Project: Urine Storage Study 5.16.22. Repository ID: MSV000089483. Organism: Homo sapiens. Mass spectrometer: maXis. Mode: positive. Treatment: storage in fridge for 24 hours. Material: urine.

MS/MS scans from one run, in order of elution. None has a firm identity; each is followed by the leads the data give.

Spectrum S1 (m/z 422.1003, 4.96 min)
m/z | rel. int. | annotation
207.092 | 1 | 
230.037 | 2 | 
258.032 | 15 | C14H9ClNO2+
259.032 | 3 | 
260.029 | 5 | 
286.027 | 100 | C15H9ClNO3+
287.030 | 16 | 
288.024 | 28 | 
289.027 | 3 | 
314.055 | 1 | 
318.054 | 15 | C16H13ClNO4+
319.057 | 4 | 
320.051 | 6 | 
376.058 | 3 | 
378.055 | 1 | 
422.100 | 3 | C20H21ClNO7+ precursor
Assignment: Likely O-Des[2-aminoethyl]-O-carboxymethyl dehydroamlodipine, CCOC(=O)c1c(COCC(=O)O)nc(C)c(C(=O)OC)c1-c1ccccc1Cl (C20H20ClNO7, [M+H]+). Class: Benzene and substituted derivatives.
Possible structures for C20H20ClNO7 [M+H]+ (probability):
  O-Des[2-aminoethyl]-O-carboxymethyl dehydroamlodipine, CCOC(=O)c1c(COCC(=O)O)nc(C)c(C(=O)OC)c1-c1ccccc1Cl, p=88%
  none of these, p=12%

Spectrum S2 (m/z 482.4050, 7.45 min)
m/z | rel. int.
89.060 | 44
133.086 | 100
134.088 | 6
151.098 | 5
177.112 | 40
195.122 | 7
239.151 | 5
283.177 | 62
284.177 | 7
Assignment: Ion C25H56NO7+, likely [M+NH4]+ of C25H52O7; structure open. Class: Organooxygen compounds.
Possible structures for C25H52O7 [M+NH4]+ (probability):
  CCCCCCCCCCCCCOCCOCCOCCOCCOCCOCCO, p=24%
  CCCCCCCCCCCC(C)OCCOCCOCCOCCOCCOCCO (in silico), p=8%
  none of these, p=68%

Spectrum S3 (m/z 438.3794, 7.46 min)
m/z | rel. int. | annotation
89.060 | 63 | 
90.067 | 5 | 
133.085 | 100 | 
134.088 | 6 | 
151.097 | 12 | C6H15O4+
177.113 | 19 | 
195.122 | 16 | C8H19O5+
207.091 | 8 | 
239.149 | 43 | C10H23O6+
240.152 | 7 | 
Assignment: Ion C23H52NO6+, likely [M+NH4]+ of C23H48O6; structure open. Class: Organooxygen compounds.
Possible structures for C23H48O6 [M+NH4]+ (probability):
  2-[2-[2-[2-(2-tridecoxyethoxy)ethoxy]ethoxy]ethoxy]ethanol, CCCCCCCCCCCCCOCCOCCOCCOCCOCCO, p=13%
  CCCCCCCCCCCC(C)OCCOCCOCCOCCOCCO (in silico), p=8%
  CCCCCCCC(CCCCC)OCCOCCOCCOCCOCCO, p=3%
  none of these, p=76%

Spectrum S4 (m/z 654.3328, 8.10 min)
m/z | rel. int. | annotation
147.117 | 2 | 
239.046 | 2 | 
295.108 | 1 | 
337.024 | 12 | C11H15O8P2+
338.027 | 1 | 
393.086 | 18 | C15H23O8P2+
394.090 | 3 | 
469.116 | 4 | 
525.181 | 25 | C25H35O8P2+
526.184 | 7 | 
581.244 | 100 | C29H43O8P2+ loss of C4H11N
582.246 | 31 | 
583.250 | 6 | 
584.255 | 1 | 
637.306 | 73 | C33H51O8P2+ loss of NH3
638.310 | 27 | 
639.312 | 5 | 
Assignment: Tentative composition C33H54NO8P2+. The call may need more than this one scan.
Possible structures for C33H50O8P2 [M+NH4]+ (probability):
  CC(C)(C)c1ccc(OP2(=O)OCC3(CO2)COP(=O)(Oc2ccc(C(C)(C)C)cc2C(C)(C)C)OC3)c(C(C)(C)C)c1, p=30%
  none of these, p=70%

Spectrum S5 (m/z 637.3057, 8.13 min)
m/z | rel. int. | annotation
83.052 | 3 | 
147.117 | 9 | C11H15+
148.119 | 2 | 
189.165 | 1 | 
239.047 | 5 | C11H12O4P+
295.114 | 1 | 
337.025 | 38 | C11H15O8P2+
338.031 | 4 | 
393.087 | 44 | C15H23O8P2+
394.092 | 7 | 
395.091 | 2 | 
411.100 | 2 | 
413.065 | 1 | 
469.117 | 5 | C21H27O8P2+
470.119 | 2 | 
525.182 | 35 | C25H35O8P2+
526.181 | 12 | 
527.177 | 2 | 
581.243 | 100 | C29H43O8P2+ loss of C4H8
582.246 | 35 | 
583.248 | 6 | 
637.305 | 27 | C33H51O8P2+ precursor
Assignment: Tentative composition C33H51O8P2+.
Possible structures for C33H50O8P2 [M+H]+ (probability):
  CC(C)(C)c1ccc(OP2(=O)OCC3(CO2)COP(=O)(Oc2ccc(C(C)(C)C)cc2C(C)(C)C)OC3)c(C(C)(C)C)c1, p=47%
  none of these, p=53%

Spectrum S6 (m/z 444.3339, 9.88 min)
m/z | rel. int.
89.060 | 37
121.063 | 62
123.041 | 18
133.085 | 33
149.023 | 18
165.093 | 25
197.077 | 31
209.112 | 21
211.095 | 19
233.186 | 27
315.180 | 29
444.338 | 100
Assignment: The ion is C24H46NO6+. This scan alone may not settle the call.

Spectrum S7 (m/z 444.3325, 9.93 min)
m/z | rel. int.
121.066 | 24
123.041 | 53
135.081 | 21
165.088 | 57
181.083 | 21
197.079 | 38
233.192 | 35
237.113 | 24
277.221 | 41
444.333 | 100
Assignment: The ion is C24H46NO6+. This scan alone may not settle the call.

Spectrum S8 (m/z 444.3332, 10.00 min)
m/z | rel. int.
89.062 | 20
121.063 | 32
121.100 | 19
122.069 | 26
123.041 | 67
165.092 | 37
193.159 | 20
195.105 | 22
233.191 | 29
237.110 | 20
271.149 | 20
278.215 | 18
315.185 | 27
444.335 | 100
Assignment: The ion is C24H46NO6+. This scan alone may not settle the call.

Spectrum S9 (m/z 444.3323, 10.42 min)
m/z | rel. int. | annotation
89.060 | 38 | 
107.085 | 29 | C8H11+
121.065 | 70 | C8H9O+
123.040 | 22 | 
123.080 | 47 | C8H11O+
123.116 | 35 | C9H15+
133.087 | 25 | 
135.080 | 21 | C9H11O+
147.082 | 24 | 
165.091 | 36 | C10H13O2+
209.116 | 26 | C12H17O3+
233.189 | 36 | 
255.122 | 34 | 
271.154 | 21 | C14H23O5+
315.181 | 37 | C16H27O6+
444.336 | 100 | C24H46NO6+ precursor
Assignment: Tentatively CC(C)(C)CC(C)(C)c1ccc(OCCOCCOCCOCCOCCO)cc1 (C24H42O6, [M+NH4]+).
Possible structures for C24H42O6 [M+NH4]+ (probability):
  CC(C)(C)CC(C)(C)c1ccc(OCCOCCOCCOCCOCCO)cc1, p=63%
  CCCCCCCCc1ccc(OCCOCCOCCOCCOCCO)cc1, p=5%
  none of these, p=32%

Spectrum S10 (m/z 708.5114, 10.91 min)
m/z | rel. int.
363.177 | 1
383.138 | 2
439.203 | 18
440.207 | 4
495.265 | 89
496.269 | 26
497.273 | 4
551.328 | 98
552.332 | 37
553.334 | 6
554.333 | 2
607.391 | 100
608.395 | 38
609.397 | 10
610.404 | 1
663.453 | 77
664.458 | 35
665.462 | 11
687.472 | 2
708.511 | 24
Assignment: Precursor loses C2H7N to 663.453. Tentative formulas, best first: C46H66N3O3+ 0.10. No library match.

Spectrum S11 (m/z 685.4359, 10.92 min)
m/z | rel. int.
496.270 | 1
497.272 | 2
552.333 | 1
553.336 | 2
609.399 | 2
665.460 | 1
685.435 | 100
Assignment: Tentative composition C42H63NaO4P+. This ion alone may not settle the call.

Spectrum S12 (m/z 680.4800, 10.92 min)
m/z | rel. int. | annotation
383.138 | 4 | 
439.203 | 22 | C26H32O4P+
440.208 | 7 | 
441.207 | 1 | 
495.266 | 99 | C30H40O4P+
496.270 | 33 | 
497.271 | 6 | 
551.328 | 100 | C34H48O4P+
552.332 | 34 | 
553.334 | 8 | 
607.392 | 76 | C38H56O4P+ loss of C4H11N
608.395 | 35 | 
609.396 | 8 | 
610.398 | 1 | 
663.454 | 53 | C42H64O4P+ loss of NH3
664.457 | 21 | 
665.458 | 6 | 
Assignment: Likely Tris(2,4-di-tert-butylphenyl)phosphate, CC(C)(C)c1ccc(OP(=O)(Oc2ccc(C(C)(C)C)cc2C(C)(C)C)Oc2ccc(C(C)(C)C)cc2C(C)(C)C)c(C(C)(C)C)c1 (C42H63O4P, [M+NH4]+). Class: Organic phosphoric acids and derivatives.
Possible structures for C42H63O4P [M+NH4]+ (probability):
  Tris(2,4-di-tert-butylphenyl)phosphate, CC(C)(C)c1ccc(OP(=O)(Oc2ccc(C(C)(C)C)cc2C(C)(C)C)Oc2ccc(C(C)(C)C)cc2C(C)(C)C)c(C(C)(C)C)c1, p=80%
  none of these, p=20%

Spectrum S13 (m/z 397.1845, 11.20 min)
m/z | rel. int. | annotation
121.065 | 100 | C8H9O+
133.085 | 35 | 
165.092 | 29 | 
193.083 | 32 | C9H14NaO3+
209.080 | 61 | C9H14NaO4+
237.113 | 27 | C13H17O4+
249.112 | 27 | 
251.121 | 33 | 
267.117 | 28 | 
Assignment: Tentative composition C18H30NaO8+. This scan alone may not settle the call.
Possible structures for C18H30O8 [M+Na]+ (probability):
  tetraethyl hexane-1,1,6,6-tetracarboxylate, CCOC(=O)C(CCCCC(C(=O)OCC)C(=O)OCC)C(=O)OCC, p=27%
  none of these, p=73%

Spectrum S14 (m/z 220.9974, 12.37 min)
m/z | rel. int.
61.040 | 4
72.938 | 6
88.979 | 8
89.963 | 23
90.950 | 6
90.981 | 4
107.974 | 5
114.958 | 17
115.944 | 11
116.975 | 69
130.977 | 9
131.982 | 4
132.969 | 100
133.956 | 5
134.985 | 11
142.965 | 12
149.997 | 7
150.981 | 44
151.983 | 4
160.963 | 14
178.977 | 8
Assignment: Reads as inorganic or metal-containing ion.
